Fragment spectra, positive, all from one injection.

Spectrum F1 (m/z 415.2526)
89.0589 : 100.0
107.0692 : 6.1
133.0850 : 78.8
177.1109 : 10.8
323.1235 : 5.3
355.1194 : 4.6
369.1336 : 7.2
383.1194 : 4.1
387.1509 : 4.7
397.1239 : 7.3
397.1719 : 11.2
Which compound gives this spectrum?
Tentatively Nonaethylene glycol, OCCOCCOCCOCCOCCOCCOCCOCCOCCO (C18H38O10, [M+H]+). Likely class: Organooxygen compounds. Eluted at 210 s.
Fragment ions: 177.1109 C8H17O4+ | 133.0850 C6H13O3+ | 107.0692 C4H11O3+ | 89.0589 C4H9O2+
Possible structures for C18H38O10 [M+H]+ (probability): Nonaethylene glycol, OCCOCCOCCOCCOCCOCCOCCOCCOCCO, p=59% | something else, p=41%

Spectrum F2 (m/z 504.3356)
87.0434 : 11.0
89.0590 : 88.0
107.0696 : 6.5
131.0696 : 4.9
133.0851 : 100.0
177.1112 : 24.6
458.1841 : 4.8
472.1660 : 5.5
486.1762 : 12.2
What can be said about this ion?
Tentatively CCOCCOCCOCCOCCOCCOCCOCCOCCOCCOCCO (C22H46O11, [M+NH4]+). Likely class: Organooxygen compounds. Eluted at 222 s.
Fragment ions: 177.1112 C8H17O4+ | 133.0851 C6H13O3+ | 131.0696 C6H11O3+ | 107.0696 C4H11O3+ | 89.0590 C4H9O2+ | 87.0434 C4H7O2+
Possible structures for C22H46O11 [M+NH4]+ (probability): CCOCCOCCOCCOCCOCCOCCOCCOCCOCCOCCO, p=61% | OCCOCCOCCOCCOCCCCOCCOCCOCCOCCOCCO, p=3% | something else, p=36%

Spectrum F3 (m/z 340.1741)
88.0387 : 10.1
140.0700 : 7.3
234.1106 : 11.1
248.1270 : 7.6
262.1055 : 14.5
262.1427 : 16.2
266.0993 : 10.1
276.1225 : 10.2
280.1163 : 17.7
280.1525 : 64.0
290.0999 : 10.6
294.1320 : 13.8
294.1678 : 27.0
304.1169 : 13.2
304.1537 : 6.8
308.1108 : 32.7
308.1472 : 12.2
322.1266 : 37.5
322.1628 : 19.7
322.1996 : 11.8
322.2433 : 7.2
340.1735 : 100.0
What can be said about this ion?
C17H26NO6+; most likely C17H25NO6 as [M+H]+. No structure assigned. Likely class: Carboxylic acids and derivatives. Eluted at 234 s.
Fragment ions: 340.1735 C17H26NO6+ precursor | 322.1628 C17H24NO5+ | 308.1472 C16H22NO5+ | 294.1678 C16H24NO4+ | 294.1320 C15H20NO5+ | 280.1525 C15H22NO4+ | 280.1163 C14H18NO5+ | 262.1427 C15H20NO3+ | 262.1055 C14H16NO4+ | 248.1270 C14H18NO3+ | 234.1106 C13H16NO3+ | 140.0700 C7H10NO2+ | 88.0387 C3H6NO2+

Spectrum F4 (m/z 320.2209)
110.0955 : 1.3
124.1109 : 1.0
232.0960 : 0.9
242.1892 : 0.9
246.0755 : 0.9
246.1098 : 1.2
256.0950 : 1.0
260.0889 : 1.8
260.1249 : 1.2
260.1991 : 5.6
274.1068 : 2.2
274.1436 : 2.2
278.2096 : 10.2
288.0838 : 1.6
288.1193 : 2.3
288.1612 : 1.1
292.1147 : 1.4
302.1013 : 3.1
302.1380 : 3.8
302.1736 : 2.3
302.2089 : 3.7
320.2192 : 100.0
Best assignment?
C19H30NO3+; most likely C19H29NO3 as [M+H]+. No structure assigned. Eluted at 236 s.

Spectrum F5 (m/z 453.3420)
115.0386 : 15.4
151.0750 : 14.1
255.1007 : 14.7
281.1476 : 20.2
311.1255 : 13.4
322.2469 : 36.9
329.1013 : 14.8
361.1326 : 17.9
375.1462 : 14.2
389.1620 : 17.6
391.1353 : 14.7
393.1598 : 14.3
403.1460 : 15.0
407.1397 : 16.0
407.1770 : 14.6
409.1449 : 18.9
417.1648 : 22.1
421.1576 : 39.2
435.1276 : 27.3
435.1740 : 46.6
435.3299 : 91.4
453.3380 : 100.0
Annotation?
The ion is C24H45N4O4+. A better scan would help confirm this. Eluted at 238 s.

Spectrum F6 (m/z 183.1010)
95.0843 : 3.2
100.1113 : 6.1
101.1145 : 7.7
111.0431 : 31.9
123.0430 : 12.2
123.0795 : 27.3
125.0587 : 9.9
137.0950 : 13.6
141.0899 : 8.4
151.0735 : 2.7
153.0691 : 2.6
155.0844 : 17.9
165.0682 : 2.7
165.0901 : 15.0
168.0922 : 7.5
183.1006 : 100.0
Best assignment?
C10H15O3+; most likely C10H14O3 as [M+H]+. No structure assigned. Eluted at 241 s.
Fragment ions: 183.1006 C10H15O3+ precursor | 165.0901 C10H13O2+ | 151.0735 C9H11O2+ | 141.0899 C8H13O2+ | 137.0950 C9H13O+ | 125.0587 C7H9O2+ | 123.0795 C8H11O+ | 123.0430 C7H7O2+ | 111.0431 C6H7O2+ | 95.0843 C7H11+
Possible structures for C10H14O3 [M+H]+ (probability): 5-(2-oxopropyl)-5-propan-2-ylfuran-2-one, CC(=O)CC1(C(C)C)C=CC(=O)O1, p=5% | 3-[(E)-4-methylpent-2-enyl]oxolane-2,5-dione, CC(C)C=CCC1CC(=O)OC1=O, p=5% | UNII-14V1A0283O, CC(=O)CCC1=CC(=O)OC1(C)C, p=3% | something else, p=87%

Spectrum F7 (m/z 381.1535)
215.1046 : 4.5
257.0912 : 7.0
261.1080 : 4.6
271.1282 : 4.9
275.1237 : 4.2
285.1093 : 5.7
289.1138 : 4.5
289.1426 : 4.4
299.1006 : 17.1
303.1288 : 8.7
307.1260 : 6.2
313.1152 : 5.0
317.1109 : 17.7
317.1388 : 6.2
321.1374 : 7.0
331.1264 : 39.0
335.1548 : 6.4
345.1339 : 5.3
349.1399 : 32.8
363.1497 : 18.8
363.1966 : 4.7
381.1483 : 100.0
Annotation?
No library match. No confident formula. Eluted at 262 s.

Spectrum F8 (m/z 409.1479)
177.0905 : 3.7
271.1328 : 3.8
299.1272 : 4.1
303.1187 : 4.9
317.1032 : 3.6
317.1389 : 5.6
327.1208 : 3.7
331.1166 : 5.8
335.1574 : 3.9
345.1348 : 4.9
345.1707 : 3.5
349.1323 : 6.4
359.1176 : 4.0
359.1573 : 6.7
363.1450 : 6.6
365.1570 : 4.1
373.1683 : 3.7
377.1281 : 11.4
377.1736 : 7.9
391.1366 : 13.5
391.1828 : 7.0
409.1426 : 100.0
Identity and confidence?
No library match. No confident formula. Losses from the precursor: H2O to 391.1366, CO2 to 365.1570. Eluted at 262 s.

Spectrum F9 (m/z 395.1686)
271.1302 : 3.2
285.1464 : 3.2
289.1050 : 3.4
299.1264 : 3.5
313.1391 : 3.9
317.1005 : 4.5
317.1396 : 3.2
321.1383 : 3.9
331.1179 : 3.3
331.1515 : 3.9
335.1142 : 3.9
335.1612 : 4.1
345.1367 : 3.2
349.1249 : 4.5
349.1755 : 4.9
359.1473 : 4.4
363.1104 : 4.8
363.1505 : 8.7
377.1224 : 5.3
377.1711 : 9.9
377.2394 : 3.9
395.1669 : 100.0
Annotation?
The ion is C20H27O8+. A better scan would help confirm this. Eluted at 269 s.

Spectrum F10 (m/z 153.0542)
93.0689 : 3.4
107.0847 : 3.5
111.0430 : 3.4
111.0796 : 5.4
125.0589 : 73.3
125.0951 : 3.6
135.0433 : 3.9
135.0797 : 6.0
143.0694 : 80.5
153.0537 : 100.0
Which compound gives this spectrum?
The ion is C8H9O3+. A better scan would help confirm this. Eluted at 283 s.

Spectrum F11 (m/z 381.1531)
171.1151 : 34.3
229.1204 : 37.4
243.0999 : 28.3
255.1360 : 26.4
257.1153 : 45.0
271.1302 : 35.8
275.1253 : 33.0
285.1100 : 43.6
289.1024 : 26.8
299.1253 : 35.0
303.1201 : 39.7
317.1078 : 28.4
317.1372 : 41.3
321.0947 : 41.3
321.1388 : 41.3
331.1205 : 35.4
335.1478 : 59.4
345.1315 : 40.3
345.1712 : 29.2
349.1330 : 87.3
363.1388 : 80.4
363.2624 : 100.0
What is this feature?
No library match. No confident formula. Losses from the precursor: 2 H2O to 345.1315, CH2O2 to 335.1478, CH2O2 + H2O to 317.1372. Eluted at 288 s.

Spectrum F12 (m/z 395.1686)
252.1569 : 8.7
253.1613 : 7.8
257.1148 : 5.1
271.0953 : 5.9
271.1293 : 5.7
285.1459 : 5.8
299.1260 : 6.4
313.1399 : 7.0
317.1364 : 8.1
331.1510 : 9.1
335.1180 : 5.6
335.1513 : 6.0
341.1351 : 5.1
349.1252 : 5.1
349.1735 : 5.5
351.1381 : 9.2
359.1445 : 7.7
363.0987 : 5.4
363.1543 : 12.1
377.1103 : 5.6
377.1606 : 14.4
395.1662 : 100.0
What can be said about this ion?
C20H27O8+; most likely C20H26O8 as [M+H]+. No structure assigned. Eluted at 290 s.

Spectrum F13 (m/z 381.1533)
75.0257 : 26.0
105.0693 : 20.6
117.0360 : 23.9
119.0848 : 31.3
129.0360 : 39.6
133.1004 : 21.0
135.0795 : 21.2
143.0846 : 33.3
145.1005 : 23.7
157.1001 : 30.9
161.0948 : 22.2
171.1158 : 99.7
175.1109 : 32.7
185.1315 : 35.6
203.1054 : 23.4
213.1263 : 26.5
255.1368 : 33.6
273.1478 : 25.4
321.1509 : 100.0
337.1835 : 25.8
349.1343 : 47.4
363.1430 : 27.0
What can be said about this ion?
The ion is C19H25O8+. A better scan would help confirm this. Eluted at 290 s.
Fragment ions: 255.1368 C17H19O2+ | 213.1263 C15H17O+ | 203.1054 C13H15O2+ | 185.1315 C14H17+ | 175.1109 C12H15O+ | 171.1158 C13H15+ | 161.0948 C11H13O+ | 157.1001 C12H13+ | 145.1005 C11H13+ | 143.0846 C11H11+ | 135.0795 C9H11O+ | 133.1004 C10H13+ | 119.0848 C9H11+ | 105.0693 C8H9+

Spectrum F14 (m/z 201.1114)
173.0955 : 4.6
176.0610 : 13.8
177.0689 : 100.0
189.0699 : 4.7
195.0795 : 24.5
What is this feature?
The ion is C10H17O4+. This ion alone may not settle the call. Eluted at 301 s.

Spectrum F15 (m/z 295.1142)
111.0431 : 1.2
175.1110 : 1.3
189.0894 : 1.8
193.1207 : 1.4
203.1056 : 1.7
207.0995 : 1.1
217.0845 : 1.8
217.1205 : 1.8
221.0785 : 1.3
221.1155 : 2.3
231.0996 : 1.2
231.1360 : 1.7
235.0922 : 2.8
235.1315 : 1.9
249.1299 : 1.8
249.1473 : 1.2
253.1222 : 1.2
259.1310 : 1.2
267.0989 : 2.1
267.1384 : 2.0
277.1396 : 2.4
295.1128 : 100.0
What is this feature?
Best ion formula, uncertain: C13H20NaO6+. This ion alone may not settle the call. Eluted at 312 s.
Fragment ions: 295.1128 C13H20NaO6+ precursor | 235.0922 C11H16NaO4+ | 221.1155 C13H17O3+ | 221.0785 C12H13O4+ | 217.0845 C13H13O3+ | 207.0995 C12H15O3+ | 203.1056 C13H15O2+ | 193.1207 C12H17O2+ | 189.0894 C12H13O2+ | 175.1110 C12H15O+ | 111.0431 C6H7O2+

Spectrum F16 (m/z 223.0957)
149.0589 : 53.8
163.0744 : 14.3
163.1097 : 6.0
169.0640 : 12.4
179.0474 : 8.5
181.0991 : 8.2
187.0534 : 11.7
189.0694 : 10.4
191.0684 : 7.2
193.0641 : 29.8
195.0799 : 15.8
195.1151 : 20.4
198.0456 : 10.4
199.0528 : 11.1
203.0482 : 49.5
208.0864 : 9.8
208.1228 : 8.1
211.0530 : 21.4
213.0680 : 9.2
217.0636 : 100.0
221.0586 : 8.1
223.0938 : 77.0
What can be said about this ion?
The ion is C12H15O4+. A better scan would help confirm this. Eluted at 313 s.

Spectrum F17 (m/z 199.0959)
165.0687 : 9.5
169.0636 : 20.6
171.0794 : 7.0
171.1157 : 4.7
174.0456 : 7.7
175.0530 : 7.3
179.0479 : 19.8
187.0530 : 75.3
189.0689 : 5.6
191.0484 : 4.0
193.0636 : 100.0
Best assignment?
The ion is C10H15O4+. A better scan would help confirm this. Eluted at 322 s.

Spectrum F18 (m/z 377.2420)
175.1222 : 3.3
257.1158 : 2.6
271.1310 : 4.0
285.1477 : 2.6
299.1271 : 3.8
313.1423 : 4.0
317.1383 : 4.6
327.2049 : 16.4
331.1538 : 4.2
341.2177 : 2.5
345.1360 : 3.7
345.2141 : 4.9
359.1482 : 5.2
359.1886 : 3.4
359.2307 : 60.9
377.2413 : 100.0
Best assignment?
Best ion formula, uncertain: C21H33N2O4+. Eluted at 327 s.
Fragment ions: 377.2413 C21H33N2O4+ precursor | 359.2307 C21H31N2O3+ | 345.2141 C20H29N2O3+ | 327.2049 C20H27N2O2+ | 175.1222 C11H15N2+

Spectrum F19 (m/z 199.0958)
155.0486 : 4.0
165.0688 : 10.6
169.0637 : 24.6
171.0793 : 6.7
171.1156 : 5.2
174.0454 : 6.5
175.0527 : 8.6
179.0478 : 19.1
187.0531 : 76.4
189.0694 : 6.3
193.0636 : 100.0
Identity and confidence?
The ion is C10H15O4+. A better scan would help confirm this. Eluted at 328 s.

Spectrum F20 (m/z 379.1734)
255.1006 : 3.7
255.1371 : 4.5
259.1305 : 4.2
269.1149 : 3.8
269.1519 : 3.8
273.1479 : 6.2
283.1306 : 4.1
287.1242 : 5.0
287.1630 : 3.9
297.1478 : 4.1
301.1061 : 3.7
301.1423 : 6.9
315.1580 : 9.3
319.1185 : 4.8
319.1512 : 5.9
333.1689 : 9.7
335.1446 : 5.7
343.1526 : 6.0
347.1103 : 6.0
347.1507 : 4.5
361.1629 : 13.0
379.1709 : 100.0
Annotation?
C20H27O7+; most likely C20H26O7 as [M+H]+. No structure assigned. Eluted at 336 s.

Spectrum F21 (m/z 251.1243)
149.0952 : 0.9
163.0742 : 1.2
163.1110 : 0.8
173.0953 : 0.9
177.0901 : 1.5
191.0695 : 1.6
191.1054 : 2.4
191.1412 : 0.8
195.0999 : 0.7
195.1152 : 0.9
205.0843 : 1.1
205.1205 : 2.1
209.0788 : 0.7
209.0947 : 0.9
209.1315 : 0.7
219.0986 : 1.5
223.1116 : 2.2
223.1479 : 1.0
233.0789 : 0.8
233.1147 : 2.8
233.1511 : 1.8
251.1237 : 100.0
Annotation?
C12H20NaO4+; most likely C12H20O4 as [M+Na]+. No structure assigned. Eluted at 337 s.

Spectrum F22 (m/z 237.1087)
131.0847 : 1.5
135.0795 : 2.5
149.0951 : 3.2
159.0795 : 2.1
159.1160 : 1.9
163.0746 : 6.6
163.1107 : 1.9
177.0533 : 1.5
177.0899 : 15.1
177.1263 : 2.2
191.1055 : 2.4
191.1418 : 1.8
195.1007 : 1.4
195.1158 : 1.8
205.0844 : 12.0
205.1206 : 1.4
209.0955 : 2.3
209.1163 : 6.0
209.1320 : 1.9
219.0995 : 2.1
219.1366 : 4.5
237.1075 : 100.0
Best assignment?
Best ion formula, uncertain: C11H18NaO4+. May be an in-source fragment. Eluted at 341 s.

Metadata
Source given for the study: environmental samples
Mass spectrometer: LTQ Orbitrap Elite
Sample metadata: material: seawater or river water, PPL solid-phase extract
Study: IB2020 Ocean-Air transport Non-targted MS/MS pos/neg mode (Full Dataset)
